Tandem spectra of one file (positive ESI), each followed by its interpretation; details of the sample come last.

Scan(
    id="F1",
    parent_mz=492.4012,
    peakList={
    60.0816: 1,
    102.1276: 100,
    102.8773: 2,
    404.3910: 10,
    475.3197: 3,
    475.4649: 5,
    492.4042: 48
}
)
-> Ion formula probably C30H54NO4+. Eluted at 10.2 min.
Fragment ions: m/z 492.4042 precursor; m/z 102.1276 C6H16N+

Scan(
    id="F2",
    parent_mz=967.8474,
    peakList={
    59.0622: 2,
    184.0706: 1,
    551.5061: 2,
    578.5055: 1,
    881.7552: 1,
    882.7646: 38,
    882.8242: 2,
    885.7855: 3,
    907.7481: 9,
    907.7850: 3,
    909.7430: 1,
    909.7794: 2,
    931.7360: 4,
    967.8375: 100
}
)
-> Ion formula probably C61H111N2O6+. Another ion of the same compound would help confirm this. Eluted at 10.6 min.
Fragment ions: m/z 967.8375 precursor; m/z 907.7850 C58H103N2O5+ (C3H8O lost); m/z 885.7855 C57H105O6+ (C4H6N2 lost); m/z 882.8242 C58H108NO4+ (C3H3NO2 lost)

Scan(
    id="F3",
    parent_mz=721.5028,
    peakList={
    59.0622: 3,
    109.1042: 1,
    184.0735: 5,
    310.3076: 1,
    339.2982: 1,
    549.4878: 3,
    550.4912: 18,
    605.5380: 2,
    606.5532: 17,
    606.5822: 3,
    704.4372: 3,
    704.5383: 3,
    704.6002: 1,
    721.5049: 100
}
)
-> Ion formula probably C44H70N2O4P+. Another ion of the same compound would help confirm this. Eluted at 8.9 min.

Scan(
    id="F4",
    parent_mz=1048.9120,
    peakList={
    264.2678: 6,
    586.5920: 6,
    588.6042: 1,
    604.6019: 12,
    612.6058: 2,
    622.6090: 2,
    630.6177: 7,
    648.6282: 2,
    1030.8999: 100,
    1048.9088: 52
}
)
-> Ion formula probably C64H122NO9+. Class: Sphingolipids. Eluted at 9.9 min.
Fragment ions: m/z 1048.9088 precursor; m/z 1030.8999 C64H120NO8+ (H2O lost); m/z 630.6177 C42H80NO2+; m/z 604.6019 C40H78NO2+; m/z 586.5920 C40H76NO+; m/z 264.2678 C18H34N+

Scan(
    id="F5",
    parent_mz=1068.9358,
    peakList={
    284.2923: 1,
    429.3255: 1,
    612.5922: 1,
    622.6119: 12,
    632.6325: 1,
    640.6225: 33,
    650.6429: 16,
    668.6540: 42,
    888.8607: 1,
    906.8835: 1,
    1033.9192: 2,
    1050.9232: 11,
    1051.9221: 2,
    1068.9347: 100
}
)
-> [M+H]+ of C64H123NO10; a weak lead is CCCCCCCCCCCC=CC(O)C(COC1OC(CO)C(O)C(O)C1OC(=O)CCCCCCCCCCCCCCC)NC(=O)C(O)CCCCCCCCCCCCCCCCCCCCCCCC or something close to it. What was isolated is the M+2 isotope of that ion. Eluted at 10.1 min.

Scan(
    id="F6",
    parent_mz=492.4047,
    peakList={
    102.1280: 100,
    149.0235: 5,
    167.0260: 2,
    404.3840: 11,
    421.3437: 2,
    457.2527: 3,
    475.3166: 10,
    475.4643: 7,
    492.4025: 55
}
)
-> Ion formula probably C30H54NO4+. Eluted at 9.8 min.
Fragment ions: m/z 492.4025 precursor; m/z 149.0235 C8H5O3+; m/z 102.1280 C6H16N+

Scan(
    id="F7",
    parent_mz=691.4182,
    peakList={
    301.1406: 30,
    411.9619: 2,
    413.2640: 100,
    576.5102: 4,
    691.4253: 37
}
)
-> Ion formula probably C40H60NaO8+. Eluted at 9.6 min.
Fragment ions: m/z 413.2640 C24H38NaO4+; m/z 301.1406 C16H22NaO4+

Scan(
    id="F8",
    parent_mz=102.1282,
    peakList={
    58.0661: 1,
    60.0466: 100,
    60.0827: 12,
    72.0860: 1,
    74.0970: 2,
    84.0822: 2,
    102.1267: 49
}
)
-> Ion formula probably C6H16N+. Eluted at 8.4 min.

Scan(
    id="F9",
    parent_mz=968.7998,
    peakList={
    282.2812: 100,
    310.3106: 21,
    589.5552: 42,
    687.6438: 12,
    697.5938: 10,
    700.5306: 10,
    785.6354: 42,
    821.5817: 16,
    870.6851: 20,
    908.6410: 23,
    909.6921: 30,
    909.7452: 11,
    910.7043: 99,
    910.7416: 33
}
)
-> Ion formula probably C57H111NO8P+. This scan alone may not settle the call. Eluted at 8.9 min.

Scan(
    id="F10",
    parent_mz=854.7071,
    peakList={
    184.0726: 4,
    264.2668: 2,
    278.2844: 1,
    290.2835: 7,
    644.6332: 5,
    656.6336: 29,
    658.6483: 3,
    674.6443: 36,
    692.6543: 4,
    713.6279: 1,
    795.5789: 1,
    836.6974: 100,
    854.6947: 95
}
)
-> Tentatively the lipid HexCer 44:2;O3 (C50H95NO9, [M+H]+). Eluted at 8.3 min.
Fragment ions: m/z 836.6974 C50H94NO8+ (H2O lost); m/z 692.6543 C44H86NO4+ (C6H10O5 lost); m/z 674.6443 C44H84NO3+ (C6H12O6 lost); m/z 656.6336 C44H82NO2+ (C6H14O7 lost); m/z 644.6332 C43H82NO2+; m/z 290.2835 C20H36N+

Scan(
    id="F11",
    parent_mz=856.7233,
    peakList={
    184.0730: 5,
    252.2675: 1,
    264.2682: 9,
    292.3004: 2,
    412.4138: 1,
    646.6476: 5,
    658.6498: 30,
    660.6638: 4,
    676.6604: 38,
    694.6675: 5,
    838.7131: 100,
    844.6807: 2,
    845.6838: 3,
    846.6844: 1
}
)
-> Tentatively the lipid HexCer 44:1;O3 (C50H97NO9, [M+H]+). Eluted at 8.7 min.
Fragment ions: m/z 838.7131 C50H96NO8+ (H2O lost); m/z 694.6675 C44H88NO4+ (C6H10O5 lost); m/z 676.6604 C44H86NO3+ (C6H12O6 lost); m/z 658.6498 C44H84NO2+ (C6H14O7 lost); m/z 646.6476 C43H84NO2+; m/z 264.2682 C18H34N+

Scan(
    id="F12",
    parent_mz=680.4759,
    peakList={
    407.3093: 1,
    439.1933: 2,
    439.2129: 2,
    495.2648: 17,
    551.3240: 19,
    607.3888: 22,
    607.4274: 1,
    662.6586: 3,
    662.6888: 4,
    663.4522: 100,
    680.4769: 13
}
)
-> [M+NH4]+ of C42H63O4P; best candidate, uncertain: Tris(2,4-di-tert-butylphenyl)phosphate, CC(C)(C)c1ccc(OP(=O)(Oc2ccc(C(C)(C)C)cc2C(C)(C)C)Oc2ccc(C(C)(C)C)cc2C(C)(C)C)c(C(C)(C)C)c1. Eluted at 8.9 min.
Chance of each structure for C42H63O4P [M+NH4]+: Tris(2,4-di-tert-butylphenyl)phosphate, CC(C)(C)c1ccc(OP(=O)(Oc2ccc(C(C)(C)C)cc2C(C)(C)C)Oc2ccc(C(C)(C)C)cc2C(C)(C)C)c(C(C)(C)C)c1, p=0.61; tris(3,5-ditert-butylphenyl) phosphate, CC(C)(C)c1cc(OP(=O)(Oc2cc(C(C)(C)C)cc(C(C)(C)C)c2)Oc2cc(C(C)(C)C)cc(C(C)(C)C)c2)cc(C(C)(C)C)c1, p=0.04; none of these, p=0.35
Fragment ions: m/z 680.4769 precursor; m/z 663.4522 C42H64O4P+ (NH3 lost); m/z 607.3888 C38H56O4P+ (C4H11N lost); m/z 551.3240 C34H48O4P+ (C8H19N lost); m/z 495.2648 C30H40O4P+ (C12H27N lost)

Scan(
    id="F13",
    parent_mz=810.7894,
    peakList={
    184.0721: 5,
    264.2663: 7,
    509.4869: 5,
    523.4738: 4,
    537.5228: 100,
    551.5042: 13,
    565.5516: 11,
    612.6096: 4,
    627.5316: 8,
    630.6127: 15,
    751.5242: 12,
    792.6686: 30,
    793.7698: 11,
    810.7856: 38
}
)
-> Likely formula C51H100O5 ([M+NH4]+, ion C51H104NO5+). This scan alone may not settle the call. Eluted at 10.9 min.
Fragment ions: m/z 810.7856 precursor; m/z 565.5516 C37H73O3+; m/z 537.5228 C35H69O3+

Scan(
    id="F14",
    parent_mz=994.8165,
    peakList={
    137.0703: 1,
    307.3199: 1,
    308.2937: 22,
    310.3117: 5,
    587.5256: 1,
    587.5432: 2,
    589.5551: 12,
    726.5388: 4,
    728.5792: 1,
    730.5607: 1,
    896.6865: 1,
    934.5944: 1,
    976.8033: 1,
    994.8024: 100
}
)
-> Likely formula C59H112NO8P ([M+H]+, ion C59H113NO8P+). Class: Glycerophospholipids. Eluted at 9.0 min.
Chance of each structure for C59H112NO8P [M+H]+: CCCCCCCCC=CCCCCCCCCOCC(COP(=O)(O)OCCNC(=O)CCCCCCCC=CCCCCCCCC)OC(=O)CCCCCCCC=CCCCCCCCC, p=0.30; none of these, p=0.70
Fragment ions: m/z 976.8033 C59H111NO7P+ (H2O lost); m/z 726.5388 C41H77NO7P+; m/z 589.5551 C39H73O3+; m/z 308.2937 C20H38NO+

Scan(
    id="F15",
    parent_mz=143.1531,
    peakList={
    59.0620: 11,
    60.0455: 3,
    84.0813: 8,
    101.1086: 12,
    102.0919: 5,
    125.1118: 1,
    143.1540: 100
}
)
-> Fragments with one fitting formula: 84.0813 C5H10N+. Formula: undetermined. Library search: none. Eluted at 9.8 min.

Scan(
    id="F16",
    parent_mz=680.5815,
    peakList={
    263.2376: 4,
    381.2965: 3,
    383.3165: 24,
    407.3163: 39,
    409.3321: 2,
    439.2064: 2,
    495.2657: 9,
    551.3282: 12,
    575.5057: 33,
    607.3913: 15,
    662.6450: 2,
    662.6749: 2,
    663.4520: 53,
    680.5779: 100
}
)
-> The ion is C41H78NO6+. Eluted at 8.6 min.
Fragment ions: m/z 680.5779 precursor; m/z 575.5057 C40H65NO+•; m/z 409.3321 C25H45O4+; m/z 407.3163 C25H43O4+; m/z 383.3165 C23H43O4+; m/z 263.2376 C18H31O+

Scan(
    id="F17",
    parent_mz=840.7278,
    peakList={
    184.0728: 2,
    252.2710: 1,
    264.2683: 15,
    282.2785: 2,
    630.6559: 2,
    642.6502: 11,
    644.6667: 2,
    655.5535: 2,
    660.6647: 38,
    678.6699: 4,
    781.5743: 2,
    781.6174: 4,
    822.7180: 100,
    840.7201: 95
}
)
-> Losses from the precursor: H2O to 822.7180, C6H12O6 to 660.6647. Formula: undetermined. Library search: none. Eluted at 8.9 min.

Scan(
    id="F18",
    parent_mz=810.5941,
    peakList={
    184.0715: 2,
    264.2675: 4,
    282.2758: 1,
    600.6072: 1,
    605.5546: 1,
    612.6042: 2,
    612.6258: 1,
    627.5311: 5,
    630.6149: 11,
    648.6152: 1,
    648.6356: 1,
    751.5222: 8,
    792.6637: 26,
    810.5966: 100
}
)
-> Ion formula probably C44H86NNaO8P+. Class: Glycerophospholipids. Eluted at 9.6 min.
Fragment ions: m/z 810.5966 precursor; m/z 751.5222 C41H77NaO8P+ (C3H9N lost); m/z 264.2675 C18H34N+

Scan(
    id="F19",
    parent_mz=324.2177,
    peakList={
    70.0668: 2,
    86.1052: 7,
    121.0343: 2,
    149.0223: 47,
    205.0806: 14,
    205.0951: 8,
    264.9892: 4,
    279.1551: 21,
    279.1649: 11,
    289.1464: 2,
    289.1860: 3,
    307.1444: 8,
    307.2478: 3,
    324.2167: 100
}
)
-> Ion formula probably C18H30NO4+. The call may need more than this one scan. Eluted at 10.9 min.

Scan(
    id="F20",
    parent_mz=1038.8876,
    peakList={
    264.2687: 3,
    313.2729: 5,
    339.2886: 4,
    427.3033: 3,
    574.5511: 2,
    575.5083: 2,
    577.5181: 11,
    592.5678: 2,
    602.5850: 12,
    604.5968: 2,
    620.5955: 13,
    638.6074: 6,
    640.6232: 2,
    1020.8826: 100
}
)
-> Likely formula C62H119NO10 ([M+H]+, ion C62H120NO10+). Class: Sphingolipids. Eluted at 9.7 min.
Chance of each structure for C62H119NO10 [M+H]+: CCCCCCCCCCCCCC=CC(O)C(COC1OC(CO)C(O)C(O)C1OC(=O)CCCCCCCCCCCCCCC)NC(=O)C(O)CCCCCCCCCCCCCCCCCCCC, p=0.30; CCCCCCCCCCCC=CC(O)C(COC1OC(CO)C(O)C(O)C1OC(=O)CCCCCCCCCCCCCCC)NC(=O)C(O)CCCCCCCCCCCCCCCCCCCCCC, p=0.06; none of these, p=0.64
Fragment ions: m/z 1020.8826 C62H118NO9+ (H2O lost); m/z 638.6074 C40H80NO4+; m/z 620.5955 C40H78NO3+; m/z 602.5850 C40H76NO2+; m/z 577.5181 C37H69O4+; m/z 339.2886 C21H39O3+; m/z 313.2729 C19H37O3+

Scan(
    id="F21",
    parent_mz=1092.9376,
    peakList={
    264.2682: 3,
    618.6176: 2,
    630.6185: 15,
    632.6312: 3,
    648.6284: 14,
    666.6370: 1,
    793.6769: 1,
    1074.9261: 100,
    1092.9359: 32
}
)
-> Likely formula C66H125NO10 ([M+H]+, ion C66H126NO10+). Eluted at 10.1 min.
Chance of each structure for C66H125NO10 [M+H]+: CCCCCCC=CCCCCCCCCCC(=O)OC1C(OCC(NC(=O)C(O)CCCCCCCCCCCCCCCCCCCCCC)C(O)C=CCCCCCCCCCCCCC)OC(CO)C(O)C1O, p=0.15; none of these, p=0.85
Fragment ions: m/z 1092.9359 precursor; m/z 1074.9261 C66H124NO9+ (H2O lost); m/z 648.6284 C42H82NO3+; m/z 630.6185 C42H80NO2+

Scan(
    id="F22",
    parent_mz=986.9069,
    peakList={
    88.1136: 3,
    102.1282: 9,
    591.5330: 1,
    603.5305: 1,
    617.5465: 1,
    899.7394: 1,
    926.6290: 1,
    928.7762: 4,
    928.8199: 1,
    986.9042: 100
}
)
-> Ion formula probably C63H120NO6+. This scan alone may not settle the call. Eluted at 10.7 min.
Fragment ions: m/z 986.9042 precursor; m/z 617.5465 C40H73O4+; m/z 603.5305 C39H71O4+; m/z 591.5330 C38H71O4+

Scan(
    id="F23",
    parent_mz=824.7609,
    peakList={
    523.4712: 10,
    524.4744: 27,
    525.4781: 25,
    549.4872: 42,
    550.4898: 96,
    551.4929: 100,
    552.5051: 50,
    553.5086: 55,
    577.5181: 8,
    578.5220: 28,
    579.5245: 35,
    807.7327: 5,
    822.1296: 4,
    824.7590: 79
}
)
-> The ion is C51H100NO6+. What was isolated is the M+2 isotope of that ion. Eluted at 10.3 min.

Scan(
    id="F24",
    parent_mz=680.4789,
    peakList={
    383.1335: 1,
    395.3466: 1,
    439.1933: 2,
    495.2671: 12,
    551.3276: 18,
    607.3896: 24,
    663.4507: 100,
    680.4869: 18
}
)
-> [M+NH4]+ of C42H63O4P; best candidate, uncertain: Tris(2,4-di-tert-butylphenyl)phosphate, CC(C)(C)c1ccc(OP(=O)(Oc2ccc(C(C)(C)C)cc2C(C)(C)C)Oc2ccc(C(C)(C)C)cc2C(C)(C)C)c(C(C)(C)C)c1. Class: Organic phosphoric acids and derivatives. Eluted at 9.6 min.
Chance of each structure for C42H63O4P [M+NH4]+: Tris(2,4-di-tert-butylphenyl)phosphate, CC(C)(C)c1ccc(OP(=O)(Oc2ccc(C(C)(C)C)cc2C(C)(C)C)Oc2ccc(C(C)(C)C)cc2C(C)(C)C)c(C(C)(C)C)c1, p=0.61; tris(3,5-ditert-butylphenyl) phosphate, CC(C)(C)c1cc(OP(=O)(Oc2cc(C(C)(C)C)cc(C(C)(C)C)c2)Oc2cc(C(C)(C)C)cc(C(C)(C)C)c2)cc(C(C)(C)C)c1, p=0.04; none of these, p=0.35
Fragment ions: m/z 663.4507 C42H64O4P+ (NH3 lost); m/z 607.3896 C38H56O4P+ (C4H11N lost); m/z 551.3276 C34H48O4P+ (C8H19N lost); m/z 495.2671 C30H40O4P+ (C12H27N lost)

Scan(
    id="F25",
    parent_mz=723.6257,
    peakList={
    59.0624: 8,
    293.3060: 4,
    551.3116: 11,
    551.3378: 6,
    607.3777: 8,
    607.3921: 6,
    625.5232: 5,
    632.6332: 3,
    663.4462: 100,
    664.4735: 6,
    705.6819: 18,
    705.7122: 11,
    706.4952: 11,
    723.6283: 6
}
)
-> Ion formula probably C43H83N2O6+. Another ion of the same compound would help confirm this. Eluted at 8.9 min.

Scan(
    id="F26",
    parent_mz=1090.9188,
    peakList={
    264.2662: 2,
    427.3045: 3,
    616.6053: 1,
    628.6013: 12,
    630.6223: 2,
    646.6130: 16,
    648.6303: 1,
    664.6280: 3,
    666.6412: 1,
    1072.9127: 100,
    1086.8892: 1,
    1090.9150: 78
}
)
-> [M+H]+ of C66H123NO10; a weak lead is CCCCCCC=CCCCCCCCCCC(=O)OC1C(OCC(NC(=O)C(O)CCCCCCCCCCCCCCC=CCCCCCCCC)C(O)C=CCCCCCCCCCCC)OC(CO)C(O)C1O or something close to it. Class: Sphingolipids. Eluted at 9.8 min.
Chance of each structure for C66H123NO10 [M+H]+: CCCCCCC=CCCCCCCCCCC(=O)OC1C(OCC(NC(=O)C(O)CCCCCCCCCCCCC=CCCCCCCCC)C(O)C=CCCCCCCCCCCCCC)OC(CO)C(O)C1O, p=0.30; CCCCCCC=CCCCCCCCCCC(=O)OC1C(OCC(NC(=O)C(O)CCCCCCCCCCCCCCC=CCCCCCCCC)C(O)C=CCCCCCCCCCCC)OC(CO)C(O)C1O, p=0.05; none of these, p=0.65
Fragment ions: m/z 1090.9150 precursor; m/z 1072.9127 C66H122NO9+ (H2O lost); m/z 646.6130 C42H80NO3+; m/z 628.6013 C42H78NO2+

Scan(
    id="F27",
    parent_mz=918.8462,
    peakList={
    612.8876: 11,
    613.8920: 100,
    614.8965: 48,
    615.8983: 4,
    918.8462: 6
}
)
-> Ion formula probably C58H112NO6+. This scan alone may not settle the call. Some main peaks are unassigned, so the spectrum may be mixed. Eluted at 10.5 min.

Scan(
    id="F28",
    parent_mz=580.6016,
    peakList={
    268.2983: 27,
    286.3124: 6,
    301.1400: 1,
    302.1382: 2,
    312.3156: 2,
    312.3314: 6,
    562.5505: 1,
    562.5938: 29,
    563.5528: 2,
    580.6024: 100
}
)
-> Ion formula probably C38H78NO2+. This scan alone may not settle the call. Eluted at 8.5 min.
Chance of each structure for C38H77NO2 [M+H]+: N-(1-hydroxyoctadecan-2-yl)icosanamide, CCCCCCCCCCCCCCCCCCCC(=O)NC(CO)CCCCCCCCCCCCCCCC, p=0.18; N-[(2S,3R)-3-hydroxyoctadecan-2-yl]icosanamide, CCCCCCCCCCCCCCCCCCCC(=O)NC(C)C(O)CCCCCCCCCCCCCCC, p=0.05; none of these, p=0.77
Fragment ions: m/z 580.6024 precursor; m/z 562.5938 C38H76NO+ (H2O lost); m/z 268.2983 C18H38N+

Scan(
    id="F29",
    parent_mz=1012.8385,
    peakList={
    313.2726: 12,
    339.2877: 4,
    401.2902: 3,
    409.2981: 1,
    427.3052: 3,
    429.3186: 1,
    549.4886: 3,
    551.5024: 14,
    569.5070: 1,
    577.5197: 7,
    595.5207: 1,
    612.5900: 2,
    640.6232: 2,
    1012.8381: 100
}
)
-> Formula: undetermined. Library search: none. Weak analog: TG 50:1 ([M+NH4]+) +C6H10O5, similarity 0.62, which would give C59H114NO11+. Eluted at 9.7 min.

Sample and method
Sample origin: Mus musculus
Study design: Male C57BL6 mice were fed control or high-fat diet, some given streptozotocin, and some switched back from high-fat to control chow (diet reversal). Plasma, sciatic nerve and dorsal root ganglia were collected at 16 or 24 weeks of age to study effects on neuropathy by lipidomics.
Sample metadata: time: 24 weeks of age; strain: C57BL/6; material: sciatic nerve; treatment: high-fat diet plus streptozotocin, diet reversed to control
Dataset: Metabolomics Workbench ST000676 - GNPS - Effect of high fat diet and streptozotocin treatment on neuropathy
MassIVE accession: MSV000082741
